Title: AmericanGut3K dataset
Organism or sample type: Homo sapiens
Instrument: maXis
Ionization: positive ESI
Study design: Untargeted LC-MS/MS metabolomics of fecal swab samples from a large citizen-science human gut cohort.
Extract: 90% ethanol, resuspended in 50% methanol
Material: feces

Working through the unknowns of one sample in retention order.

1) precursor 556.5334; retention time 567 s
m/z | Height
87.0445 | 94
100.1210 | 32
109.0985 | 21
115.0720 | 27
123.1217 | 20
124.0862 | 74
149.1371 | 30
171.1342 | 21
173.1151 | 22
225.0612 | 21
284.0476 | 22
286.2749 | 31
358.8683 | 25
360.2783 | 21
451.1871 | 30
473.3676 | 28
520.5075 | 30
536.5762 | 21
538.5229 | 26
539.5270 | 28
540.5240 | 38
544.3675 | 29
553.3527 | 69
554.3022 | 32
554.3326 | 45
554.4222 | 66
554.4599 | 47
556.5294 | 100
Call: Mass differences fit H2O to 538.5229. Best ion formula, uncertain: C34H70NO4+. This scan alone may not settle the call. Much of the strong signal is not assigned to this ion.

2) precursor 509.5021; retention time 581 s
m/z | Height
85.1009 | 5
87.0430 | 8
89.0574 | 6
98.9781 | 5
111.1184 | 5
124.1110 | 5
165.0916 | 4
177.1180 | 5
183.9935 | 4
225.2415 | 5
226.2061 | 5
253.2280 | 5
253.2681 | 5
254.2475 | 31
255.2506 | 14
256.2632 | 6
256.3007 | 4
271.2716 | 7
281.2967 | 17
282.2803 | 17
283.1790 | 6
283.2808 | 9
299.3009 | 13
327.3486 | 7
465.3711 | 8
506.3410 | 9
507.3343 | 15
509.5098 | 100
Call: Low-mass fragments fit 165.0916 C10H13O2+, 87.0430 C4H7O2+, 85.1009 C6H13+. No formula scored well. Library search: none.

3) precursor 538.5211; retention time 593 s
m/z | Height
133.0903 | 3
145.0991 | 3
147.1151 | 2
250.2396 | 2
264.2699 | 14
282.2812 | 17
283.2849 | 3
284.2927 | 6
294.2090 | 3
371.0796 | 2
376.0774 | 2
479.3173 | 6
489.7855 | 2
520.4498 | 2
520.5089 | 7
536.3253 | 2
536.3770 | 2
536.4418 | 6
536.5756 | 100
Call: Best ion formula, uncertain: C34H68NO3+. Much of the strong signal is not assigned to this ion.

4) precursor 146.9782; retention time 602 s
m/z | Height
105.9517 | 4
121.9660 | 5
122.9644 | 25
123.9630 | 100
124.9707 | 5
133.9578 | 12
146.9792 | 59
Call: Reads as inorganic or metal-containing ion.

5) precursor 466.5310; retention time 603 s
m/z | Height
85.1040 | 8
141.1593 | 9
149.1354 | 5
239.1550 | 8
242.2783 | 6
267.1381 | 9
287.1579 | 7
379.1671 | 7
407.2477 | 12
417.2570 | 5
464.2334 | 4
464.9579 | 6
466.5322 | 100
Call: Best ion formula, uncertain: C32H68N+. This scan alone may not settle the call.

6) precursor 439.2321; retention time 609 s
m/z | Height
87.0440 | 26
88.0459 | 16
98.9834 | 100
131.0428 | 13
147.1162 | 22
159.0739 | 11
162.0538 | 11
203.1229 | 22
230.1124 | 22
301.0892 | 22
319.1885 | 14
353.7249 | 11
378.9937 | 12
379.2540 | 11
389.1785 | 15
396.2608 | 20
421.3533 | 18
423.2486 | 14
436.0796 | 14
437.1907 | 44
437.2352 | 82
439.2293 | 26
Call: Low-mass fragments fit 147.1162 C11H15+, 87.0440 C4H7O2+. No formula scored well. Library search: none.

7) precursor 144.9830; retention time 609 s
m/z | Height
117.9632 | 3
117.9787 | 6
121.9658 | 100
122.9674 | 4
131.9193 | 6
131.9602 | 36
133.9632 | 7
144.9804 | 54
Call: Reads as inorganic or metal-containing ion.

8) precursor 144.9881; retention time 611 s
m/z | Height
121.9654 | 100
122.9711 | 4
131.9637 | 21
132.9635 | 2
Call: Reads as inorganic or metal-containing ion.

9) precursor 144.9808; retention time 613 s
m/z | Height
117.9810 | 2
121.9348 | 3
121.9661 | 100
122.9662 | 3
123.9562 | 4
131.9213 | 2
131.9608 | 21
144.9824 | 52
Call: Reads as inorganic or metal-containing ion.

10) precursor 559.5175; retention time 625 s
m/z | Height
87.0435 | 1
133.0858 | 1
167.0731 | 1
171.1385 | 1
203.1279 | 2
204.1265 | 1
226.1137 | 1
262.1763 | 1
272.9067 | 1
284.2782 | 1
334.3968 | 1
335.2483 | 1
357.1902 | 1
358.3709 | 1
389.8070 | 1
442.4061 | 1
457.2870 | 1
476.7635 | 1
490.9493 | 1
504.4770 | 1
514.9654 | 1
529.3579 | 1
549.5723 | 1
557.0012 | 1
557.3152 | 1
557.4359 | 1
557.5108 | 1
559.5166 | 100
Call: Best ion formula, uncertain: C34H68N2NaO2+. This ion alone may not settle the call.

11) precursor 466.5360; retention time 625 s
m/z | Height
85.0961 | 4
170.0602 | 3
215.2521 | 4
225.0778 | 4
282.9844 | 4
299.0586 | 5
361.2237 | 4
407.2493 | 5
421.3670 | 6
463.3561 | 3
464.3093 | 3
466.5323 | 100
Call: Best ion formula, uncertain: C32H68N+. This scan alone may not settle the call.

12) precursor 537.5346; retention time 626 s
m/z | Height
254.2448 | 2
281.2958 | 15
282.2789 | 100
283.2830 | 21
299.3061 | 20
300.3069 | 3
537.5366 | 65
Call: [M+H]+ of C34H68N2O2; a weak lead is N-[2-(hexadecanoylamino)ethyl]hexadecanamide, CCCCCCCCCCCCCCCC(=O)NCCNC(=O)CCCCCCCCCCCCCCC or something close to it. Likely class: Fatty Acyls.
Ranked candidates for C34H68N2O2 [M+H]+: 0.68 N-[2-(hexadecanoylamino)ethyl]hexadecanamide, CCCCCCCCCCCCCCCC(=O)NCCNC(=O)CCCCCCCCCCCCCCC; 0.32 none of these

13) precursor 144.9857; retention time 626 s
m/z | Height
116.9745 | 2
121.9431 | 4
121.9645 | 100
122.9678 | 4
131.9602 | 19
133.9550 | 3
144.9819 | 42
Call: Best ion formula, uncertain: C5H2N2NaS+. Much of the strong signal is not assigned to this ion.
